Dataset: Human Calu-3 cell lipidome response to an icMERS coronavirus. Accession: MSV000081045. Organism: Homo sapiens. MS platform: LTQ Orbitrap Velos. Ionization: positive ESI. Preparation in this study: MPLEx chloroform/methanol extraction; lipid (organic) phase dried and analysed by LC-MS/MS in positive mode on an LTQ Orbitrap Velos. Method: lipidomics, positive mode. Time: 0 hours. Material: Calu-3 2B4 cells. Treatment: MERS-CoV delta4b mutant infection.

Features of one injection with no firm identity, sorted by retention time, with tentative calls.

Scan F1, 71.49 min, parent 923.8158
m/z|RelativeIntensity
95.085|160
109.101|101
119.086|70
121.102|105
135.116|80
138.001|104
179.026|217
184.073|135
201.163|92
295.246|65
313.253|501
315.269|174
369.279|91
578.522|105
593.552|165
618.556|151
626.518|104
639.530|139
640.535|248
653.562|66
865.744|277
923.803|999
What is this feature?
By mass alone: 135.116 C10H15+, 121.102 C9H13+, 119.086 C9H11+, 109.101 C8H13+, 95.085 C7H11+. No confident formula. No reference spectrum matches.

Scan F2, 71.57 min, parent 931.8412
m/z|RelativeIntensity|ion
95.086|511|C7H11+
97.101|361|C7H13+
109.101|584|C8H13+
121.101|319|C9H13+
123.117|261|C9H15+
183.025|259|
578.515|268|C36H68NO4+
579.535|515|C37H71O4+
601.520|614|C39H69O4+
606.557|515|
607.558|664|
608.562|508|C38H74NO4+
625.521|272|
629.541|580|C40H71NO4+•
630.548|999|C40H72NO4+
631.559|854|
632.560|456|C40H74NO4+
647.498|777|
653.553|279|
657.561|259|
675.531|397|
747.242|258|
Annotation?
Best ion formula, uncertain: C58H111N2O6+. Another ion of the same compound would help confirm this. (p = 0.85)

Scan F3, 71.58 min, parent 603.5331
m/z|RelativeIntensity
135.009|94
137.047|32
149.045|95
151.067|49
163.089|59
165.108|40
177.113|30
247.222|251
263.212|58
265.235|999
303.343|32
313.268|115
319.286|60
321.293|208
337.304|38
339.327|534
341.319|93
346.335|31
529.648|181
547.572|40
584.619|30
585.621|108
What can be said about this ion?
Best ion formula, uncertain: C39H71O4+. This scan alone may not settle the call. Some main peaks are unassigned, so the spectrum may be mixed.

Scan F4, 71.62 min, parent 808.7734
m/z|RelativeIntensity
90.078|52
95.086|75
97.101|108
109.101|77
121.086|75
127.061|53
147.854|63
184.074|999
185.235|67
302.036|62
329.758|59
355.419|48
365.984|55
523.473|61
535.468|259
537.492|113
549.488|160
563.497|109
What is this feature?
By mass alone: 121.086 C5H13O3+, 97.101 C7H13+, 95.086 C7H11+. No confident formula. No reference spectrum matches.

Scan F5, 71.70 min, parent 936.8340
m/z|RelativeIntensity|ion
95.085|204|C7H11+
97.101|195|C7H13+
109.101|127|C8H13+
111.117|96|C8H15+
121.101|112|C9H13+
184.073|215|C9H12O4+•
213.163|166|
269.223|128|
293.226|205|C22H29+
311.237|999|C22H31O+
312.241|224|
341.304|126|
580.536|124|
581.542|107|
602.518|105|
607.565|167|C39H75O4+
608.566|153|
629.546|160|
650.525|130|C43H70O4+•
651.530|298|
678.558|108|C45H74O4+•
679.554|205|C44H73NO4+•
What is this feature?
Best ion formula, uncertain: C61H110NO5+. This scan alone may not settle the call. (p = 0.72)

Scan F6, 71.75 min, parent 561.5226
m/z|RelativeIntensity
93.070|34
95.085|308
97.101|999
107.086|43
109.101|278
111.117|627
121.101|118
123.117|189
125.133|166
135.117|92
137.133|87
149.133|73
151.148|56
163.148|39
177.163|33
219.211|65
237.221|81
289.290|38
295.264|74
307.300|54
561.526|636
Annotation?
Candidate ion formulas, none certain: C37H69O3+ 0.89. Under C37H69O3+: assigned ions: 307.300 C21H39O+, 295.264 C19H35O2+, 237.221 C16H29O+, 219.211 C16H27+, 151.148 C11H19+, 149.133 C11H17+, 137.133 C10H17+, 135.117 C10H15+, 125.133 C9H17+, 123.117 C9H15+, 121.101 C9H13+, 111.117 C8H15+, 109.101 C8H13+, 107.086 C8H11+, 97.101 C7H13+, 95.085 C7H11+. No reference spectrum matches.

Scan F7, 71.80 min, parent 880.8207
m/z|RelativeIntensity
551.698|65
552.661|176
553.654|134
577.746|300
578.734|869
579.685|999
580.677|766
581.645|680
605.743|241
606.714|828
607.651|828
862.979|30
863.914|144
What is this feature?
Best ion formula, uncertain: C55H108NO6+. The selected precursor is its M+2 isotope peak.

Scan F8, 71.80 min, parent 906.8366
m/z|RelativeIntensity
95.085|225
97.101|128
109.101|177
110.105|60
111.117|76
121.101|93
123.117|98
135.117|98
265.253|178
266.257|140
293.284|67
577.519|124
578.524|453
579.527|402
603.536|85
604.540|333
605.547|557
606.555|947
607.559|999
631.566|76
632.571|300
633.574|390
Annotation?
Best ion formula, uncertain: C57H110NO6+. The selected precursor is its M+2 isotope peak.

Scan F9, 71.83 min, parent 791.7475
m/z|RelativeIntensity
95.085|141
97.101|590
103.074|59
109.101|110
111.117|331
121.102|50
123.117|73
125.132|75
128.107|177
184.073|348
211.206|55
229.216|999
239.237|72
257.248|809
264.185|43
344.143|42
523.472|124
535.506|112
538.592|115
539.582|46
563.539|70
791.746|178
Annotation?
By mass alone: 128.107 C7H14NO+, 123.117 C9H15+, 121.102 C9H13+, 111.117 C8H15+, 109.101 C8H13+, 97.101 C7H13+, 95.085 C7H11+. No confident formula. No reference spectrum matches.

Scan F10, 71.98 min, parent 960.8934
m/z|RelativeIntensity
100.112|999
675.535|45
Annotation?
Best ion formula, uncertain: C61H118NO6+. (p = 0.77)

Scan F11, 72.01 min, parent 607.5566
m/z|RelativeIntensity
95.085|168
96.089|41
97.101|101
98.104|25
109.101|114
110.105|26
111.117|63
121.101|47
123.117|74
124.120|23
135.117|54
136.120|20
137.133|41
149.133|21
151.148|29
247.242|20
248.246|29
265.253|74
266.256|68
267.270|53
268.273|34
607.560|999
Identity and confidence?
By mass alone: 151.148 C11H19+, 149.133 C11H17+, 137.133 C10H17+, 135.117 C10H15+, 123.117 C9H15+, 121.101 C9H13+, 111.117 C8H15+, 109.101 C8H13+, 97.101 C7H13+, 95.085 C7H11+. No confident formula. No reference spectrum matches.

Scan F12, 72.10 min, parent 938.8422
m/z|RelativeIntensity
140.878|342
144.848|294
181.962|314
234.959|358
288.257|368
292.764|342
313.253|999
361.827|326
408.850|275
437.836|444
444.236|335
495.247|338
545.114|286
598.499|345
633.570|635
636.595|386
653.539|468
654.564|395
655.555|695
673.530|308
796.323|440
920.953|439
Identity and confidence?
Best ion formula, uncertain: C61H110NO5+. The selected precursor is its M+2 isotope peak.

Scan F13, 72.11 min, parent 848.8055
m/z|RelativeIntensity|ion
95.085|167|C7H11+
97.101|75|C7H13+
109.101|86|C8H13+
111.117|68|C8H15+
121.101|106|C9H13+
123.117|85|C9H15+
133.114|38|
135.118|84|
137.133|73|C10H17+
184.073|203|C9H12O4+•
217.121|44|
237.221|46|C16H29O+
265.252|123|C18H33O+
283.295|41|
318.944|36|
339.287|49|
452.828|35|
549.488|999|C35H65O4+
551.502|125|C35H67O4+
575.505|607|
577.519|474|C37H69O4+
603.537|227|
What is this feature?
Best ion formula, uncertain: C54H106NO5+.

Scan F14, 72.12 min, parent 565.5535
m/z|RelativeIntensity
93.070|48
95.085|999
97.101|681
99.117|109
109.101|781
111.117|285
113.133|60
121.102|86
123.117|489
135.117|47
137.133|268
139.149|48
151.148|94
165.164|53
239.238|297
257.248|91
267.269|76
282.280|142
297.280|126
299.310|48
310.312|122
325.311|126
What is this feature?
Candidate ion formulas, none certain: C37H73O3+ 0.83. The first would be C37H72O3 as [M+H]+. Under C37H73O3+: fragments: 325.311 C21H41O2+, 297.280 C19H37O2+, 267.269 C18H35O+, 257.248 C16H33O2+, 239.238 C16H31O+, 165.164 C12H21+, 151.148 C11H19+, 139.149 C10H19+, 137.133 C10H17+, 135.117 C10H15+, 123.117 C9H15+, 121.102 C9H13+, 113.133 C8H17+, 111.117 C8H15+, 109.101 C8H13+, 99.117 C7H15+, 97.101 C7H13+, 95.085 C7H11+, 93.070 C7H9+. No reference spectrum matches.

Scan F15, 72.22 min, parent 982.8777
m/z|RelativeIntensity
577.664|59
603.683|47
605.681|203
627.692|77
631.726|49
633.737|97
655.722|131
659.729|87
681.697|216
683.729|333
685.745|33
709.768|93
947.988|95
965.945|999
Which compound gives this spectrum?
Best ion formula, uncertain: C63H116NO6+. Some main peaks are unassigned, so the spectrum may be mixed.
